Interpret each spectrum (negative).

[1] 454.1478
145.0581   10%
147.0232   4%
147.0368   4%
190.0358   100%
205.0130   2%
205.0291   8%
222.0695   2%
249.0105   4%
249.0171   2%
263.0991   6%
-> Unknown.

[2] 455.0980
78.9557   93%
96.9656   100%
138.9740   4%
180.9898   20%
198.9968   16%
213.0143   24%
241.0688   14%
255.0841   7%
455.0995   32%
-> flavin mononucleotide, Cc1cc2nc3c(O)nc(=O)nc-3n(CC(O)C(O)C(O)COP(=O)(O)O)c2cc1C; C17H21N4O9P, [M-H]-. No standard was run. Some main peaks are unassigned, so the spectrum may be mixed.

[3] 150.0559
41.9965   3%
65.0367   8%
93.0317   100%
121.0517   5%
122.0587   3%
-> Tentative composition C8H8NO2-. The call may need more than this one scan. Some main peaks are unassigned, so the spectrum may be mixed.

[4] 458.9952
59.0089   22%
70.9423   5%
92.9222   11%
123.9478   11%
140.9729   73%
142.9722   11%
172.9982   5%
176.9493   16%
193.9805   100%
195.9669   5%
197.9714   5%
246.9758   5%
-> Formula candidates: C9H17O17P2- (79% of fragment height).

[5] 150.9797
59.0120   100% <C2H3O2- loss of C2HClO2>
78.9544   4%
92.0247   2%
136.0111   2%
-> Likely formula C4H5ClO4 ([M-H]-, ion C4H4ClO4-). (p = 0.71).

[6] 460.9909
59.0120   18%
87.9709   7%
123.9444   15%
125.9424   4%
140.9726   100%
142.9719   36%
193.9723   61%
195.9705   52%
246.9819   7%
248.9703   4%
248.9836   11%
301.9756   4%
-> Reads as inorganic or metal-containing ion. (p = 0.80).

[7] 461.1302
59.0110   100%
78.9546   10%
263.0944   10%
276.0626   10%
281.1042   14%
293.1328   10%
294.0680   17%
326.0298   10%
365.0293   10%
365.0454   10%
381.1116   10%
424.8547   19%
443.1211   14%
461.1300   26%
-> Formula candidates: C24H21N4O4S- (72% of fragment height).

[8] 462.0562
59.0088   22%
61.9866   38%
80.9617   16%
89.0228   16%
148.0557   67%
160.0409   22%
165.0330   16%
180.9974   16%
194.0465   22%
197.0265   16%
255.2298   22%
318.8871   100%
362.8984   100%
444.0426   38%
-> Losses from the precursor: H2O to 444.0426. Low-mass fragments fit 89.0228 C3H5O3-. Possible markers: 89.0228 (lactate). Formula candidates: C13H22NO13P2- (66% of fragment height).

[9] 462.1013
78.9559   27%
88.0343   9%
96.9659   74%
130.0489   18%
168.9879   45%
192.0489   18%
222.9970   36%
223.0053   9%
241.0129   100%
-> Formula candidates: C17H24N3O8S2- (100% of fragment height).

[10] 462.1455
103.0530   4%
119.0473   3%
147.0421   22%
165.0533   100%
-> Formula candidates: C28H20N3O4- (94% of fragment height).

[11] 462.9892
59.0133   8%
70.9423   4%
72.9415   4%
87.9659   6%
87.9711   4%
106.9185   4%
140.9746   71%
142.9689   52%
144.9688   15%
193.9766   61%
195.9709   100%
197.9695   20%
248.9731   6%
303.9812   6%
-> Reads as inorganic or metal-containing ion. (p = 0.80).

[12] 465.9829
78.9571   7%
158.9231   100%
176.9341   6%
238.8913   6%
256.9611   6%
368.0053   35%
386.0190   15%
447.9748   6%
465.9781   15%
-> [M-H]- of C9H16N3O13P3; best candidate, uncertain: dCTP, Nc1ccn(C2CC(O)C(COP(=O)(O)OP(=O)(O)OP(=O)(O)O)O2)c(=O)n1. Some main peaks are unassigned, so the spectrum may be mixed.

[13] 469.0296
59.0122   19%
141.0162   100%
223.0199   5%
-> Probably not a sample metabolite as such: salt cluster ion, C12H18O12Na5-. (p = 0.92).

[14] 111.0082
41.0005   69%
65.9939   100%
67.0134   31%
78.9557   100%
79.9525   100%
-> Tentative composition C5H3O3-. Some main peaks are unassigned, so the spectrum may be mixed.

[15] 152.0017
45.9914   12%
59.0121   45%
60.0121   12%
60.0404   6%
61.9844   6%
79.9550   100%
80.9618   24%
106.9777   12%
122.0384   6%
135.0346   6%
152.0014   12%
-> Losses from the precursor: CH3NO to 106.9777. Low-mass fragments fit 59.0121 C2H3O2-. Formula candidates: C3H6NO4S- (40% of fragment height).

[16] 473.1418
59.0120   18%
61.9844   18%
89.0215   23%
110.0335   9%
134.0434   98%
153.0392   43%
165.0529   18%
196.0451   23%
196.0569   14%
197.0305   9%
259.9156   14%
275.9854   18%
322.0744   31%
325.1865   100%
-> Low-mass fragments fit 110.0335 C4H4N3O-, 59.0120 C2H3O2-.

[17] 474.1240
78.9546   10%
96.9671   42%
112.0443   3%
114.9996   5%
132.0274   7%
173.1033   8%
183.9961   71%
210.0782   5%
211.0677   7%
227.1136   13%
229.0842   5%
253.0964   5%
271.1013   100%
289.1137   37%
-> Tentative composition C23H22ClFN3O5-.

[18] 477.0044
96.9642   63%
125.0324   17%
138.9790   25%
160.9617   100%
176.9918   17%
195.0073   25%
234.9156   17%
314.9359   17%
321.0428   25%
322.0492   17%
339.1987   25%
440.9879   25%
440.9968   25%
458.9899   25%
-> Losses from the precursor: H2O to 458.9899.

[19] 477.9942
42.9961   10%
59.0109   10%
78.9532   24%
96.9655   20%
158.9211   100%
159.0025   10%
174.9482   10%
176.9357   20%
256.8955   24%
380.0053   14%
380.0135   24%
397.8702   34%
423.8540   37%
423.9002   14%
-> Likely formula C9H16N5O12P3 ([M-H]-, ion C9H15N5O12P3-). Some main peaks are unassigned, so the spectrum may be mixed.

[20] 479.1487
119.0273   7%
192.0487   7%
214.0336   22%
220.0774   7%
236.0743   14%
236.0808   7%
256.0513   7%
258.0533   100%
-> Formula candidates: C22H27N2O8S- (100% of fragment height).

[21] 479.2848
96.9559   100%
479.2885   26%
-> Likely formula C27H44O5S ([M-H]-, ion C27H43O5S-). Some main peaks are unassigned, so the spectrum may be mixed.

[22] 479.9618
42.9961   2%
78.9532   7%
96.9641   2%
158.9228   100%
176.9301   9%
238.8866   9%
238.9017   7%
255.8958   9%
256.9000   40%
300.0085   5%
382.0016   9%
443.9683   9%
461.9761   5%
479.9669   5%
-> Likely formula C9H14N3O14P3 ([M-H]-, ion C9H13N3O14P3-). Some main peaks are unassigned, so the spectrum may be mixed.

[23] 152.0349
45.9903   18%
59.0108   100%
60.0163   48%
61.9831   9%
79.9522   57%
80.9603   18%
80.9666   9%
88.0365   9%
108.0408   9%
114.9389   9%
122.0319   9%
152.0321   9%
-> Tentative composition C7H6NO3-. Some main peaks are unassigned, so the spectrum may be mixed.

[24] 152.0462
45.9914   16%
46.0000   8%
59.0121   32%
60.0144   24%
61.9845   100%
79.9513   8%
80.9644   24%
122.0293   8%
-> Tentative composition C6H6N3O2-. Some main peaks are unassigned, so the spectrum may be mixed.

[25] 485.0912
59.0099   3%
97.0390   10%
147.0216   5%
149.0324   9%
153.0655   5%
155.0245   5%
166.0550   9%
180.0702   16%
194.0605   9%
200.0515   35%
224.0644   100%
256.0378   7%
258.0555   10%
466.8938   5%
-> Probably not a sample metabolite as such: magnesium adduct ion, MgC17H22N4O9Cl-. (p = 0.55).

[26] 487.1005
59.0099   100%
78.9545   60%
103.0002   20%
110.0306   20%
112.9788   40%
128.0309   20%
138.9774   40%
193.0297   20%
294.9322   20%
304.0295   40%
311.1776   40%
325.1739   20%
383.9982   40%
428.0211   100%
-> Ion formula C14H25N4O11P2-; adduct and structure open.

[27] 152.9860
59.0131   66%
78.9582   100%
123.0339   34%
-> Tentative composition C3H5O5S-. Some main peaks are unassigned, so the spectrum may be mixed.

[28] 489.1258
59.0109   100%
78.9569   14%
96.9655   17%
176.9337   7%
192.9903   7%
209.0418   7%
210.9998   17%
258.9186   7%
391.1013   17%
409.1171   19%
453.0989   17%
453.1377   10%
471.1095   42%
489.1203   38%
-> Losses from the precursor: H2O to 471.1095, 2 H2O to 453.0989.

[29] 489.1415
59.0066   34%
59.0131   100% <C2H3O2->
61.9833   34%
141.0125   34%
341.0977   34%
347.1096   34%
-> [M+HCOO]- of C24H25FO5S; best candidate, uncertain: Canagliflozin, Cc1ccc(C2OC(CO)C(O)C(O)C2O)cc1Cc1ccc(-c2ccc(F)cc2)s1. (p = 0.52).
